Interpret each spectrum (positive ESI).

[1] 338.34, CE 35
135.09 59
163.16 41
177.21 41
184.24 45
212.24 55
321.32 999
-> Tentative composition C22H44NO+. Confidence 0.66. tR 2528 s.

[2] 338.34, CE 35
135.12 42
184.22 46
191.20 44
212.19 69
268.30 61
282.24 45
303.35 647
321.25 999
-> Composition C22H44NO+; not identified further. This scan alone may not settle the call. tR 2520 s.

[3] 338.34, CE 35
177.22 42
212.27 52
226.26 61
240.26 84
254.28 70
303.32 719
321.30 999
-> Tentative composition C22H44NO+. This scan alone may not settle the call. tR 2544 s.

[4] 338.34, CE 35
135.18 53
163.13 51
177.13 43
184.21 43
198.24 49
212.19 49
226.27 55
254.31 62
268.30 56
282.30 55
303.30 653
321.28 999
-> Tentative composition C22H44NO+. This scan alone may not settle the call. tR 2547 s.

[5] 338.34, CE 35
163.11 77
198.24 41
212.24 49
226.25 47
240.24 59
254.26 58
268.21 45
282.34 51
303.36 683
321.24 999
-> Tentative composition C22H44NO+. This scan alone may not settle the call. tR 2552 s.

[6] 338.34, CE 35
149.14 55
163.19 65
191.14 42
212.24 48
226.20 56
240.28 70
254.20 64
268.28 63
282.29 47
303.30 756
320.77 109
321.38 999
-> Composition C22H44NO+; not identified further. This scan alone may not settle the call. tR 2530 s.

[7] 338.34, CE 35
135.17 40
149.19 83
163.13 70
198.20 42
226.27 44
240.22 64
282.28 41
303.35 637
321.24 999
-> Tentative composition C22H44NO+. This scan alone may not settle the call. tR 2538 s.

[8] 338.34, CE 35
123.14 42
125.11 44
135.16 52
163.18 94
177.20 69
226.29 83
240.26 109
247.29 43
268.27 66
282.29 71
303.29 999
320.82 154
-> Tentative composition C22H44NO+. This scan alone may not settle the call. tR 2540 s.

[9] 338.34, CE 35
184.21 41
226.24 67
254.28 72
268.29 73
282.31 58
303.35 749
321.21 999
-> Composition C22H44NO+; not identified further. This scan alone may not settle the call. tR 2533 s.

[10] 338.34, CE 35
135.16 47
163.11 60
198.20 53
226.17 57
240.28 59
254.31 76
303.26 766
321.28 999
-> Tentative composition C22H44NO+. This scan alone may not settle the call. tR 2537 s.

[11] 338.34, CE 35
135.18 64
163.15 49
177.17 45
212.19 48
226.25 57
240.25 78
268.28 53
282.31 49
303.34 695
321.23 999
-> Tentative composition C22H44NO+. This scan alone may not settle the call. tR 2554 s.

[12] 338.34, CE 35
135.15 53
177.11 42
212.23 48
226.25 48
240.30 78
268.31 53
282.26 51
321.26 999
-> Composition C22H44NO+; not identified further. This scan alone may not settle the call. tR 2531 s.

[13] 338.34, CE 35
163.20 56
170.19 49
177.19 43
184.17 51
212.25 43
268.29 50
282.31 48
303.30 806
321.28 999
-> Tentative composition C22H44NO+. This scan alone may not settle the call. tR 2550 s.

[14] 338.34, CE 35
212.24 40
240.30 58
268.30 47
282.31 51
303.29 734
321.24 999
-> Tentative composition C22H44NO+. This scan alone may not settle the call. tR 2549 s.

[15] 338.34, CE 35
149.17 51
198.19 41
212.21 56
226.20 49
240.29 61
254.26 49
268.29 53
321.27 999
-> Tentative composition C22H44NO+. This scan alone may not settle the call. tR 2535 s.

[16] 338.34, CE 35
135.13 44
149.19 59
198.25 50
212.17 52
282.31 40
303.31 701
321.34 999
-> Composition C22H44NO+; not identified further. This scan alone may not settle the call. Confidence 0.93. tR 2521 s.

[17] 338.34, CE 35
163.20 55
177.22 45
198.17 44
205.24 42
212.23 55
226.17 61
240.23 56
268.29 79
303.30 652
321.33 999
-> Composition C22H44NO+; not identified further. This scan alone may not settle the call. tR 2523 s.

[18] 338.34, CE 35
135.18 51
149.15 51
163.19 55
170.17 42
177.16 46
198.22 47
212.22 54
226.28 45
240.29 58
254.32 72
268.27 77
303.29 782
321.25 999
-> Composition C22H44NO+; not identified further. This scan alone may not settle the call. tR 2518 s.

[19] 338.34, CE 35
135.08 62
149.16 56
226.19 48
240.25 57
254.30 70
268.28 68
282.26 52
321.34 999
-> Composition C22H44NO+; not identified further. This scan alone may not settle the call. tR 2526 s.

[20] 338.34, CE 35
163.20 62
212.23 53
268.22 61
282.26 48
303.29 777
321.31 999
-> Composition C22H44NO+; not identified further. This scan alone may not settle the call. tR 2516 s.

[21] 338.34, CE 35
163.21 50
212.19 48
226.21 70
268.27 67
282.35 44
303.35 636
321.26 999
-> Tentative composition C22H44NO+. This scan alone may not settle the call. tR 2542 s.

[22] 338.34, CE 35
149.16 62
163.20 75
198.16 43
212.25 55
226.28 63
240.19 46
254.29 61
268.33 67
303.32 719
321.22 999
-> Tentative composition C22H44NO+. This scan alone may not settle the call. tR 2545 s.

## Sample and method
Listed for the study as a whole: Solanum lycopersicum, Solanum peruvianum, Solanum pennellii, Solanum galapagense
MS platform: LTQ-FT (Thermo Fisher Scientific)
This injection: tissue: fruit; organism: Solanum lycopersicum; cultivar: Furikoma
Project: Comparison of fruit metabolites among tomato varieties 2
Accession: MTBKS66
